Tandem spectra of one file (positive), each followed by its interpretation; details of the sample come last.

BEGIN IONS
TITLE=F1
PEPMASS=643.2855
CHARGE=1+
643.2852 538 precursor
463.2220 897 C23H37NaO6P+
401.2667 163
283.0185 999 C6H13NaO9P+
265.0081 582 C6H11NaO8P+
203.0530 248 C6H12NaO6+
176.9924 432 C3H7NaO5P+
119.0856 134 C9H11+
95.0855 160 C7H11+
93.0697 139 C7H9+
91.0543 191 C7H7+
81.0701 169 C6H9+
79.0544 131 C6H7+
67.0545 161 C5H7+
END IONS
Tentatively the lipid LPI 20:4 (C29H49O12P, [M+Na]+). (p = 0.50). Retention 5.9 min.

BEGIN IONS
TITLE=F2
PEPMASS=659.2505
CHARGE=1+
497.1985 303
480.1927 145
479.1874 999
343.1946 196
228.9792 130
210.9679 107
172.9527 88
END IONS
Mass differences fit C6H10O5 to 497.1985, C6H12O6 to 479.1874. Retention 5.9 min.

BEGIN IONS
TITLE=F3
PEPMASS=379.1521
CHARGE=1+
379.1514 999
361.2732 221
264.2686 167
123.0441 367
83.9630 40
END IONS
Tentative composition C21H24NaO5+. A better scan would help confirm this. Retention 5.9 min.
